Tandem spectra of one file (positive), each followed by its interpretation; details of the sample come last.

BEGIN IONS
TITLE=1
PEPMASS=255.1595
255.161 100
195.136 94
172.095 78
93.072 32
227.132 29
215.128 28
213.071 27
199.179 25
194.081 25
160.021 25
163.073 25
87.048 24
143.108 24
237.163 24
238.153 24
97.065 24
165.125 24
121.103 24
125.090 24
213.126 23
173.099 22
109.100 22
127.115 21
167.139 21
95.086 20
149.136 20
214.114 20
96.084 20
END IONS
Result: Tentative composition C14H23O4+. Much of the strong signal is not assigned to this ion. Observed at 279 s.

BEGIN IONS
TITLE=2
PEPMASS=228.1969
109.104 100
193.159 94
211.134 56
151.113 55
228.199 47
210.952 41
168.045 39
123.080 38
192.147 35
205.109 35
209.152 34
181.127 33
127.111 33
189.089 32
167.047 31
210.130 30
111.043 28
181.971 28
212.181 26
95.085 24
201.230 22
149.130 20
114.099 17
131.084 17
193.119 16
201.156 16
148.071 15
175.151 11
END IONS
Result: Tentative composition C13H26NO2+. Much of the strong signal is not assigned to this ion. Observed at 280 s.

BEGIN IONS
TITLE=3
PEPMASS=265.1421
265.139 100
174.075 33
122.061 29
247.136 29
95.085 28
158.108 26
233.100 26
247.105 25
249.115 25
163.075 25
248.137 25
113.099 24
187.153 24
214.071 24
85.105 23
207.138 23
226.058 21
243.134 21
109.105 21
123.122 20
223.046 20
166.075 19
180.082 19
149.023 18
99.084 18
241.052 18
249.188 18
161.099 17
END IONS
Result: Small ions: 95.085 C7H11+. Observed at 280 s.

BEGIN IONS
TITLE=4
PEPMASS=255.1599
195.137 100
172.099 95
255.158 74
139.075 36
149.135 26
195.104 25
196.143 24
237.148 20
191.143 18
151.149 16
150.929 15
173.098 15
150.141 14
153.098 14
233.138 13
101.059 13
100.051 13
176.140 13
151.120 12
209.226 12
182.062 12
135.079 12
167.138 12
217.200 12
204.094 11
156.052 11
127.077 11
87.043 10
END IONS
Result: Tentative composition C14H23O4+. Observed at 282 s.

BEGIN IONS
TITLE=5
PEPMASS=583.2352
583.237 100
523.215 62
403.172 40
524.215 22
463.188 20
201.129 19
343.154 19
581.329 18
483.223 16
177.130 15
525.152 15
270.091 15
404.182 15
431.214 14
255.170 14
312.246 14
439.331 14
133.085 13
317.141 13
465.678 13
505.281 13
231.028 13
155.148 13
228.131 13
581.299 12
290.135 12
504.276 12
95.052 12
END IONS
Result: Mass differences fit C2H4O2 to 523.215, C6H12O6 to 403.172. Observed at 282 s.

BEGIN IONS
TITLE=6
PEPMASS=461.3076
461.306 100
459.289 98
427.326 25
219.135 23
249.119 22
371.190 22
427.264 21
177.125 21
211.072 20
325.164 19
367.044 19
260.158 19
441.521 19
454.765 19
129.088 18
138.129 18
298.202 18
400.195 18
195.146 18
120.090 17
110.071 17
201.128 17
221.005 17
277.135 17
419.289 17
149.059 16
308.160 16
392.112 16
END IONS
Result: Small ions: 110.071 C5H8N3+. Possible markers: 110.071 (histidine immonium). Observed at 283 s.

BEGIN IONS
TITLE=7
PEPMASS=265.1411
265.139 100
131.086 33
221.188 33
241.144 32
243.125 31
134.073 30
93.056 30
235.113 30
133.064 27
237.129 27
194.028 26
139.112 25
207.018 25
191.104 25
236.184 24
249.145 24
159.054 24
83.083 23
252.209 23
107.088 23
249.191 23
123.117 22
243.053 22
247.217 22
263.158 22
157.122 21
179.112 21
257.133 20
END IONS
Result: Small ions: 139.112 C9H15O+, 123.117 C9H15+. Observed at 284 s.

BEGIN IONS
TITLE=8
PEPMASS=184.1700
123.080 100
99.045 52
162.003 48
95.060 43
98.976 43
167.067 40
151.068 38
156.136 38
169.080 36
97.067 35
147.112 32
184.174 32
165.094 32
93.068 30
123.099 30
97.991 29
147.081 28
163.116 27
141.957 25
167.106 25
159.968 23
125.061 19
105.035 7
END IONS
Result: Tentative composition C11H22NO+. A better scan would help confirm this. Much of the strong signal is not assigned to this ion. Observed at 287 s.

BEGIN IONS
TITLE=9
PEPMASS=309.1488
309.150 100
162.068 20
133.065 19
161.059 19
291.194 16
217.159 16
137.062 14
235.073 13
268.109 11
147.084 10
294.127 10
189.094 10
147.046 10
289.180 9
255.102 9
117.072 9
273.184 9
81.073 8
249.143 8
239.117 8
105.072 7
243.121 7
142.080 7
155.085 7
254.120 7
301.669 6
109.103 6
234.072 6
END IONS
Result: Tentative composition C20H21O3+. Observed at 288 s.

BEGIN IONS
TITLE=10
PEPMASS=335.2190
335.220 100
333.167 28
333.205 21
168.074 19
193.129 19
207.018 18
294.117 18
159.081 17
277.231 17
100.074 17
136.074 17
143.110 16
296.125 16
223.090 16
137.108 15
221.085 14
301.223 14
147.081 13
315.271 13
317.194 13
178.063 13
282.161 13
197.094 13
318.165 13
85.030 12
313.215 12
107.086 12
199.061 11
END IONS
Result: Tentative composition C18H32NaO4+. Another ion of the same compound would help confirm this. Much of the strong signal is not assigned to this ion. Observed at 291 s.

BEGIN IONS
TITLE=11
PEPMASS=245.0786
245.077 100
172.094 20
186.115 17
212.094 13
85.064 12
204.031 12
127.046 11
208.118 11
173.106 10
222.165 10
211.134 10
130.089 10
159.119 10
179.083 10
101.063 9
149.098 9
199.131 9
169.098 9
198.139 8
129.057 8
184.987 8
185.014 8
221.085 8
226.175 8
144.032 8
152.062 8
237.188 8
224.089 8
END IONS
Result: Tentative composition C12H14NaO4+. Observed at 292 s.

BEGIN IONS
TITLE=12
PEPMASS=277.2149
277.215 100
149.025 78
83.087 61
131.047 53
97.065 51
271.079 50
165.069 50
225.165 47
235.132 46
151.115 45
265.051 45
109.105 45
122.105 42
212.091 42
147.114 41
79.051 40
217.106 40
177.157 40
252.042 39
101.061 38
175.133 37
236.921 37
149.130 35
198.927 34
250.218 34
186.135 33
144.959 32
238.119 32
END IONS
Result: Tentative composition C18H29O2+. A better scan would help confirm this. Much of the strong signal is not assigned to this ion. Observed at 292 s.

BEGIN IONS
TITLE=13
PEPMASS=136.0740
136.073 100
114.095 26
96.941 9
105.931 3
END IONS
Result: Tentative composition C6H11NNaO+. Another ion of the same compound would help confirm this. Observed at 293 s.

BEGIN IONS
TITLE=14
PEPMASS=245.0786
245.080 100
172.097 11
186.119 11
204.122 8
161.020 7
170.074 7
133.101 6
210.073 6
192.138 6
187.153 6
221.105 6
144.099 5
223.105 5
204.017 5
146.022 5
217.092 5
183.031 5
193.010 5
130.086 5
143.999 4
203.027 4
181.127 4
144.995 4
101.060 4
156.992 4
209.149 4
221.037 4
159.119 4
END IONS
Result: Tentative composition C12H14NaO4+. A better scan would help confirm this. Observed at 293 s.

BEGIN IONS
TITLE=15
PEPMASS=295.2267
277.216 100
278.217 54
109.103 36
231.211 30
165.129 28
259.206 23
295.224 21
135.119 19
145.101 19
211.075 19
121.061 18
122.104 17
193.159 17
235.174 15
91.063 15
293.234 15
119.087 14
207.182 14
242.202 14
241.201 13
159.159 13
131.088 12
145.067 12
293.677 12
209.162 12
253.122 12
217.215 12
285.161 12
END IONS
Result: Composition C18H31O3+; not identified further. Much of the strong signal is not assigned to this ion. Observed at 295 s.

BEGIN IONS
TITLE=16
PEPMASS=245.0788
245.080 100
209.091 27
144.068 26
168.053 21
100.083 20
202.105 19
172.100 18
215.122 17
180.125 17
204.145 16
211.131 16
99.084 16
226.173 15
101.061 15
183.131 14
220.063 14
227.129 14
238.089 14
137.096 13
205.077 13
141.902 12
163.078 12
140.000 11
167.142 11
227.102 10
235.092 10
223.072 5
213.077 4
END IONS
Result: Tentative composition C12H14NaO4+. A better scan would help confirm this. Much of the strong signal is not assigned to this ion. Observed at 295 s.

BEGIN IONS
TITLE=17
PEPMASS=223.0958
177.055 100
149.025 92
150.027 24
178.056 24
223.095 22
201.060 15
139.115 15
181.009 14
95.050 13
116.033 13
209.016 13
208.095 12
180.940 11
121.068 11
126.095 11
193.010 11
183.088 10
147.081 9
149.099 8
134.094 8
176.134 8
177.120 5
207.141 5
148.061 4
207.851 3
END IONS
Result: Tentative composition C12H15O4+. Observed at 295 s.

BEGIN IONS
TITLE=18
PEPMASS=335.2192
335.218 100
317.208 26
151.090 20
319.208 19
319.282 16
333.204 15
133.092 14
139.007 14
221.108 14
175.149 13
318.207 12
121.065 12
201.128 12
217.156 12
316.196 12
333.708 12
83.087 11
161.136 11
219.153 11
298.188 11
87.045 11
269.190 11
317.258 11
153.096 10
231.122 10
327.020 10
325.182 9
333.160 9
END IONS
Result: Tentative composition C18H32NaO4+. A better scan would help confirm this. Observed at 296 s.

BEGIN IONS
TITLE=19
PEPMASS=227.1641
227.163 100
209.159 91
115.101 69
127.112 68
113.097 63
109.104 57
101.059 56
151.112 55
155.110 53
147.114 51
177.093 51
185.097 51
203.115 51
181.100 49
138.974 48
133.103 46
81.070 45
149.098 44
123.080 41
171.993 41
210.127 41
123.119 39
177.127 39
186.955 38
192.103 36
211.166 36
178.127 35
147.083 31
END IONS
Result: Tentative composition C13H23O3+. Much of the strong signal is not assigned to this ion. Observed at 297 s.

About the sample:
Sample origin: Homo sapiens
MS platform: maXis
Preparation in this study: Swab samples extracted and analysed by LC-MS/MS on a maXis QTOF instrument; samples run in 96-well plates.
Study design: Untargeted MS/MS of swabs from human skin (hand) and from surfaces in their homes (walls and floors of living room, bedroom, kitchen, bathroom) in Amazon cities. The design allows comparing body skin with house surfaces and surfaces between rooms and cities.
Material: skin of right hand
Study: Amazon skin and environmental samples
